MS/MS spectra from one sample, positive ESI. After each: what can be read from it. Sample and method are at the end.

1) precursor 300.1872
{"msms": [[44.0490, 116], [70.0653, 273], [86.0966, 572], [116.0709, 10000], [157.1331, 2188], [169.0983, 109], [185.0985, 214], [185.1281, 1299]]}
Low-mass fragments fit 86.0966 C5H12N+. Retention time: 2.2 min.

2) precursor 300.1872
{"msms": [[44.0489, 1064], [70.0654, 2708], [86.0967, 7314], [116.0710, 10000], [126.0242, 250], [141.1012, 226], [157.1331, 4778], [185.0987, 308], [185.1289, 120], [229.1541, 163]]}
Low-mass fragments fit 86.0967 C5H12N+, 70.0654 C4H8N+, 44.0489 C2H6N+. Retention time: 2.2 min.

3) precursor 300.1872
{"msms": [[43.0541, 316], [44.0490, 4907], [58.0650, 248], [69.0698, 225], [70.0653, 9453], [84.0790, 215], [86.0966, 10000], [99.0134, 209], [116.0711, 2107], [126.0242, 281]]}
Low-mass fragments fit 86.0966 C5H12N+, 70.0653 C4H8N+, 44.0490 C2H6N+. Retention time: 2.2 min.

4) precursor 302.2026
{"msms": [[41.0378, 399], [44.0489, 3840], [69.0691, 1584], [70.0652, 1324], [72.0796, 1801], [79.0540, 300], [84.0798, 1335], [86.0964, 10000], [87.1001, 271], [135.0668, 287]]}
Low-mass fragments fit 86.0964 C5H12N+, 84.0798 C5H10N+, 72.0796 C4H10N+, 70.0652 C4H8N+, 69.0691 C5H9+, 44.0489 C2H6N+. Retention time: 2.2 min.

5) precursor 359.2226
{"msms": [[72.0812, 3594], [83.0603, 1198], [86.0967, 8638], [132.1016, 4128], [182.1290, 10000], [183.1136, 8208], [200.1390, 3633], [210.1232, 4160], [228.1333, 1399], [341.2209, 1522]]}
Low-mass fragments fit 86.0967 C5H12N+, 83.0603 C4H7N2+, 72.0812 C4H10N+. Retention time: 2.2 min.

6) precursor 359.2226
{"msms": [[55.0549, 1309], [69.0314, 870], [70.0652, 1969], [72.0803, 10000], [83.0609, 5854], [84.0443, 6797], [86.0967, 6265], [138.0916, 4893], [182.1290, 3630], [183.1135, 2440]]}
Low-mass fragments fit 138.0916 C8H12NO+, 86.0967 C5H12N+, 84.0443 C4H6NO+, 83.0609 C4H7N2+, 72.0803 C4H10N+, 70.0652 C4H8N+, 55.0549 C4H7+. Retention time: 2.2 min.

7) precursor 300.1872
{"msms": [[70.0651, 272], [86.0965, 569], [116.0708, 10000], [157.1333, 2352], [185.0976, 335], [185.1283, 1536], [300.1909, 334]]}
Low-mass fragments fit 86.0965 C5H12N+. Retention time: 2.2 min.

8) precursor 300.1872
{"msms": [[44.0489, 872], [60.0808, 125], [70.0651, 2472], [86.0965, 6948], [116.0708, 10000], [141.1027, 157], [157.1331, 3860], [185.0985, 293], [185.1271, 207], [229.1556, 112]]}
Low-mass fragments fit 86.0965 C5H12N+, 70.0651 C4H8N+, 44.0489 C2H6N+. Retention time: 2.2 min.

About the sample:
Organism: Penicillium atrosanguineum
Acquired on: 6545 Q-TOF LC/MS
Preparation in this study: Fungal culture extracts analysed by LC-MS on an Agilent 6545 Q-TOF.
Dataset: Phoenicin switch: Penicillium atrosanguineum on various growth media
